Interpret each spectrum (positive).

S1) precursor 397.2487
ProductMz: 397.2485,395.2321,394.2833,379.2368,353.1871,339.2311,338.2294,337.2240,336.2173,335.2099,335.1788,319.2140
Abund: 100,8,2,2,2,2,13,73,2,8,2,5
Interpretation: Best ion formula, uncertain: C22H34N2NaO3+. Another ion of the same compound would help confirm this. Observed at 4.5 min.
Peaks: 337.2240 = C20H30N2NaO+ (loss of C2H4O2); 397.2485 = C22H34N2NaO3+ (precursor)

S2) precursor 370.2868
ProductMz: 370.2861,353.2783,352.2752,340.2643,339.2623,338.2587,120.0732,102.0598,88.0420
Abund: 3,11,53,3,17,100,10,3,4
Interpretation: Best ion formula, uncertain: C23H36N3O+. Another ion of the same compound would help confirm this. Observed at 4.6 min.
Peaks: 338.2587 = C22H32N3+ (loss of CH4O); 352.2752 = C23H34N3+ (loss of H2O); 370.2861 = C23H36N3O+ (precursor)

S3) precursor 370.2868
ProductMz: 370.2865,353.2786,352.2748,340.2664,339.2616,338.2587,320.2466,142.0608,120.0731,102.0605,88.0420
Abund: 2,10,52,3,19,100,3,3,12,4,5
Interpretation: Best ion formula, uncertain: C23H36N3O+. Another ion of the same compound would help confirm this. Observed at 4.6 min.
Peaks: 338.2587 = C22H32N3+ (loss of CH4O); 352.2748 = C23H34N3+ (loss of H2O); 370.2865 = C23H36N3O+ (precursor)

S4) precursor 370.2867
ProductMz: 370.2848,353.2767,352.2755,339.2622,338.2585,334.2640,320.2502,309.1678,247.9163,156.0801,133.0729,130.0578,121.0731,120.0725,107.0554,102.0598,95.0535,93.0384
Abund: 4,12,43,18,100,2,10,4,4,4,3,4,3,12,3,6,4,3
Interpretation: Neutral losses: H2O to 352.2755, CH4O to 338.2585. Observed at 4.6 min.

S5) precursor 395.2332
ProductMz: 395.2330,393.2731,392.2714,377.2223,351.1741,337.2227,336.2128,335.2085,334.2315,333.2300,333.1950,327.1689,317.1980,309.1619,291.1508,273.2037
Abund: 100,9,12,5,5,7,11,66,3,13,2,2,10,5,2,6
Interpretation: Best ion formula, uncertain: C24H31N2O3+. Observed at 4.6 min.
Peaks: 333.2300 = C23H29N2+ (loss of CH2O3); 335.2085 = C22H27N2O+ (loss of C2H4O2); 377.2223 = C24H29N2O2+ (loss of H2O); 395.2330 = C24H31N2O3+ (precursor)

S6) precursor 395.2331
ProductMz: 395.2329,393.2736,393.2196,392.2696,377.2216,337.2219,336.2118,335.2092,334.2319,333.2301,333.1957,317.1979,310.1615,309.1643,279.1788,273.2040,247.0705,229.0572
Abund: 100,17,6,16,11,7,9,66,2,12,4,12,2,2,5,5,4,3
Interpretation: Best ion formula, uncertain: C24H31N2O3+. Observed at 4.7 min.
Peaks: 333.1957 = C22H25N2O+ (loss of C2H6O2); 333.2301 = C23H29N2+ (loss of CH2O3); 335.2092 = C22H27N2O+ (loss of C2H4O2); 377.2216 = C24H29N2O2+ (loss of H2O); 395.2329 = C24H31N2O3+ (precursor)

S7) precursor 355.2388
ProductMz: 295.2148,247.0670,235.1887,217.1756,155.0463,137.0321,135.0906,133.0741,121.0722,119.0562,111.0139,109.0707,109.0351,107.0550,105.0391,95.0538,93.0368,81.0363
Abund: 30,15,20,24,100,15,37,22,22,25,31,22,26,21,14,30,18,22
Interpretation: Neutral losses: C2H4O2 to 295.2148. Observed at 4.7 min.

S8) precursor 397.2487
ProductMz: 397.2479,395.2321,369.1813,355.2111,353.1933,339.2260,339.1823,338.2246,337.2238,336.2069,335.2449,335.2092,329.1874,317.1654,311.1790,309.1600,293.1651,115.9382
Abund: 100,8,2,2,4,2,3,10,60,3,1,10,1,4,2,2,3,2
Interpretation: Candidate ion formulas, none certain: C24H33N2O3+ (score 0.43, explains 84%). Neutral losses: C2H4O2 to 337.2238. Observed at 4.8 min.

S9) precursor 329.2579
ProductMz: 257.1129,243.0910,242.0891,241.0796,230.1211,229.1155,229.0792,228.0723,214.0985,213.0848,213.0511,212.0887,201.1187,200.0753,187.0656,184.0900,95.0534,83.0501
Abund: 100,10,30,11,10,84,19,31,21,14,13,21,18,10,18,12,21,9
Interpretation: Best ion formula, uncertain: C21H33N2O+. A better scan would help confirm this. Some main peaks are unassigned, so the spectrum may be mixed. Observed at 4.9 min.

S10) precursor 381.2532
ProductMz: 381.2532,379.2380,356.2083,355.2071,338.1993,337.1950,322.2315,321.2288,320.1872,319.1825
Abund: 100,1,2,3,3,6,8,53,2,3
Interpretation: Candidate ion formulas, none certain: C24H33N2O2+ (score 0.33, explains 71%). Neutral losses: C2H4O2 to 321.2288. Observed at 5.0 min.

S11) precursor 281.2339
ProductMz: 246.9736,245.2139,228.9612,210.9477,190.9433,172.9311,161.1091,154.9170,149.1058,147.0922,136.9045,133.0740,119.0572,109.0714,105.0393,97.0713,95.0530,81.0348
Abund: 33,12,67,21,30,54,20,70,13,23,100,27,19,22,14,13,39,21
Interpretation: Low-mass fragments fit 81.0348 C5H5O+. Observed at 5.1 min.

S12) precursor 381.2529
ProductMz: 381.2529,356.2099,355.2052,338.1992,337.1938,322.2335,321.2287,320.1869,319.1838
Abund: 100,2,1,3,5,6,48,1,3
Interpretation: Candidate ion formulas, none certain: C24H33N2O2+ (score 0.19, explains 76%). Neutral losses: C2H4O2 to 321.2287. Observed at 5.1 min.

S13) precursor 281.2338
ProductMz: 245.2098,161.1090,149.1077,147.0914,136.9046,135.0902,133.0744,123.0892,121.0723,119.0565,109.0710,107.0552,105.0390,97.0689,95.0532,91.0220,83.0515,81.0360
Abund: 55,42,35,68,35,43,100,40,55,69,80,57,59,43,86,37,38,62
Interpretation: Neutral losses: 2 H2O to 245.2098. Observed at 5.1 min.

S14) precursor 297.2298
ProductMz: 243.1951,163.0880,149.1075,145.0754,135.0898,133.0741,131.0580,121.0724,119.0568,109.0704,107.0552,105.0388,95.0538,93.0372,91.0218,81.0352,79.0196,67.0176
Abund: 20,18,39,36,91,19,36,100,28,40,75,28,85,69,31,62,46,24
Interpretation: Neutral losses: 3 H2O to 243.1951. Low-mass fragments fit 81.0352 C5H5O+. Observed at 5.4 min.

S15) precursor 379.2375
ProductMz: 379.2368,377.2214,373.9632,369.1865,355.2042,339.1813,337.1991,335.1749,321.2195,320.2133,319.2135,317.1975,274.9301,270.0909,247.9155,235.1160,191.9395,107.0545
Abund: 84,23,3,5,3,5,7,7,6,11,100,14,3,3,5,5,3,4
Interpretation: Candidate ion formulas, none certain: C24H31N2O2+ (score 0.16, explains 55%). Neutral losses: C2H4O2 to 319.2135. Observed at 5.4 min.

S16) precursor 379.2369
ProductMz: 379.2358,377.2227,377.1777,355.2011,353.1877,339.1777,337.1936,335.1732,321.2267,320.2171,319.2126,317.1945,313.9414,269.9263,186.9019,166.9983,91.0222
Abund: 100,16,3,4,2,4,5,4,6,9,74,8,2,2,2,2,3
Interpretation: Candidate ion formulas, none certain: C18H35O8+ (score 0.08, explains 51%). Neutral losses: C2H4O2 to 319.2126. Observed at 5.4 min.

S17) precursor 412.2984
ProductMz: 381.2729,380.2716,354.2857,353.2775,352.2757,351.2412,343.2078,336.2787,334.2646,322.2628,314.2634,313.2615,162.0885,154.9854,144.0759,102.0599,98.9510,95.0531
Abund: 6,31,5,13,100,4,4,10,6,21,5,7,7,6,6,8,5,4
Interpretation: Neutral losses: CH4O to 380.2716, C2H4O2 to 352.2757. Observed at 5.4 min.

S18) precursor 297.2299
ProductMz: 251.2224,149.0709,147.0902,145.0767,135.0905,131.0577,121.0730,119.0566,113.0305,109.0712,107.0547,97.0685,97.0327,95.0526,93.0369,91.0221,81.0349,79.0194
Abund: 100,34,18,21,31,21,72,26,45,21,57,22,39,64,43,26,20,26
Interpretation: Neutral losses: CH2O2 to 251.2224. Low-mass fragments fit 81.0349 C5H5O+. Observed at 5.5 min.

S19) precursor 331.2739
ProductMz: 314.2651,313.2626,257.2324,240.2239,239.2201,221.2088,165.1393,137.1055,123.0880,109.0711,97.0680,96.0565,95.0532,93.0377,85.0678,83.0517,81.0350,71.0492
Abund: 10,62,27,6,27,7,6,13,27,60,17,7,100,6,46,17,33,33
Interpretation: Neutral losses: H2O to 313.2626. Low-mass fragments fit 165.1393 C10H17N2+, 81.0350 C5H5O+. Observed at 5.5 min.

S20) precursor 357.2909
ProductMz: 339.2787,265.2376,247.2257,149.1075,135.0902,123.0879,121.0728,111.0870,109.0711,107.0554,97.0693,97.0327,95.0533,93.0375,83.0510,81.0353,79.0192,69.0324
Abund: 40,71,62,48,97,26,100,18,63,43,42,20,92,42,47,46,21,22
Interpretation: Neutral losses: H2O to 339.2787. Observed at 5.7 min.

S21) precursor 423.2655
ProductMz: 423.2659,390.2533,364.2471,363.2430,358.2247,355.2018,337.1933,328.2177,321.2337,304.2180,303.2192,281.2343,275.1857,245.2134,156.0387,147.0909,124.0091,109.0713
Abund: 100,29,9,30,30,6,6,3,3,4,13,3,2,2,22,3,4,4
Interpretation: Neutral losses: C2H4O2 to 363.2430, C5H8 to 355.2018. Observed at 6.0 min.

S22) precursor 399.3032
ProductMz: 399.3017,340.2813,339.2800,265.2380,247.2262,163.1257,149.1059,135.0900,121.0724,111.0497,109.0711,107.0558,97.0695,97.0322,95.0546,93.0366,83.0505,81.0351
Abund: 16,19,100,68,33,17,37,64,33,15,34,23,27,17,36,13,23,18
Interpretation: Best ion formula, uncertain: C25H39N2O2+. Observed at 6.1 min.
Peaks: 81.0351 = C5H5O+; 83.0505 = C5H7O+; 135.0900 = C8H11N2+; 149.1059 = C9H13N2+; 339.2800 = C23H35N2+ (loss of C2H4O2); 399.3017 = C25H39N2O2+ (precursor)

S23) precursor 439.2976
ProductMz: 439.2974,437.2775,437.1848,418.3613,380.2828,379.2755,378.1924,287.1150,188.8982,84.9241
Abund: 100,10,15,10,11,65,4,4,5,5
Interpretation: Candidate ion formulas, none certain: C25H44O4P+ (score 0.14, explains 48%). Neutral losses: C2H4O2 to 379.2755. Observed at 6.1 min.

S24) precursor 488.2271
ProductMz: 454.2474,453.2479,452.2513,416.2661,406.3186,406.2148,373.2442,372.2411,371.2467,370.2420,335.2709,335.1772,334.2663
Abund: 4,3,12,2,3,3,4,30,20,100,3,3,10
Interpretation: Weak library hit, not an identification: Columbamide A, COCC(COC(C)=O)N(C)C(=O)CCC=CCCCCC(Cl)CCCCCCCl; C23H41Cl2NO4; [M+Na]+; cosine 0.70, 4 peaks. Neutral losses: HCl to 452.2513. Observed at 6.3 min.

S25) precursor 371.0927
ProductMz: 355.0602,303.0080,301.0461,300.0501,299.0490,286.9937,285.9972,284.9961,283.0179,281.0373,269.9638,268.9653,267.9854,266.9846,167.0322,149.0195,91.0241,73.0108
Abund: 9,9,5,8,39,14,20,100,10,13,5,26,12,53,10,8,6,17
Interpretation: Candidate ion formulas, none certain: C15H19N2O7S+ (score 0.14, explains 77%). Observed at 6.4 min.

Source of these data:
Organism or sample type: Cyanobacteria
MS platform: maXis
Method: C18 reversed phase, ESI, maXis Q-TOF
Title: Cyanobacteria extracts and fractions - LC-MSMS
Keywords: Cyanobacteria
